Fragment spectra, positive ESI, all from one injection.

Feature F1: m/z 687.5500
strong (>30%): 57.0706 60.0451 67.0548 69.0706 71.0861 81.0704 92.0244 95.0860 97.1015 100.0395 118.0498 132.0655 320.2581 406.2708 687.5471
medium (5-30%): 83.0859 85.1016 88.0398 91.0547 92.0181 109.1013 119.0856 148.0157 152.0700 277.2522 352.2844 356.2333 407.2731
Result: By mass alone: 132.0655 C5H10NO3+, 119.0856 C9H11+, 118.0498 C4H8NO3+, 109.1013 C8H13+, 100.0395 C4H6NO2+, 97.1015 C7H13+, 95.0860 C7H11+, 92.0244 C4H2N3+, 91.0547 C7H7+, 88.0398 C3H6NO2+, 85.1016 C6H13+, 83.0859 C6H11+, 81.0704 C6H9+, 71.0861 C5H11+, 69.0706 C5H9+, 67.0548 C5H7+, 60.0451 C2H6NO+, 57.0706 C4H9+. RT = 16.5 min

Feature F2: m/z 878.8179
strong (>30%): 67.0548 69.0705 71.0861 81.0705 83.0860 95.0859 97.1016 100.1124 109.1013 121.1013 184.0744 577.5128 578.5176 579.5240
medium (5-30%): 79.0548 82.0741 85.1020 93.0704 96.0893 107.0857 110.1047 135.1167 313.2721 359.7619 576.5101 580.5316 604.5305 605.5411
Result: By mass alone: 135.1167 C10H15+, 121.1013 C9H13+, 109.1013 C8H13+, 107.0857 C8H11+, 100.1124 C6H14N+, 97.1016 C7H13+, 95.0859 C7H11+, 93.0704 C7H9+, 85.1020 C6H13+, 83.0860 C6H11+, 81.0705 C6H9+, 79.0548 C6H7+, 71.0861 C5H11+, 69.0705 C5H9+, 67.0548 C5H7+. RT = 18.7 min

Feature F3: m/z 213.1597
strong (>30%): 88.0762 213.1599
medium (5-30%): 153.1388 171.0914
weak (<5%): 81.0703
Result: C11H21N2O2+; most likely C11H20N2O2 as [M+H]+. No structure assigned. RT = 23.0 min.
Annotated peaks: 81.0703 = C6H9+ loss of C5H12N2O2; 88.0762 = C4H10NO+ loss of C7H11NO; 153.1388 = C9H17N2+ loss of C2H4O2; 213.1599 = C11H21N2O2+ (precursor)

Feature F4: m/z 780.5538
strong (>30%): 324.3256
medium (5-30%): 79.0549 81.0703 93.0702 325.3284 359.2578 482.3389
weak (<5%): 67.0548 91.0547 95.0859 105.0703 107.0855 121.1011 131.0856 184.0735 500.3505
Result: Ion formula C44H79NO8P+; adduct and structure open. RT = 16.8 min

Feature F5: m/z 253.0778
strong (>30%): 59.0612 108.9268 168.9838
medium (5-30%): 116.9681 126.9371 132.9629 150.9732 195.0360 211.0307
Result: Mass differences fit C3H6 to 211.0307. By mass alone: 59.0612 C2H7N2+. RT = 20.2 min

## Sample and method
Sample origin: Homo sapiens
Mass spectrometer: Q-Exactive MS
Study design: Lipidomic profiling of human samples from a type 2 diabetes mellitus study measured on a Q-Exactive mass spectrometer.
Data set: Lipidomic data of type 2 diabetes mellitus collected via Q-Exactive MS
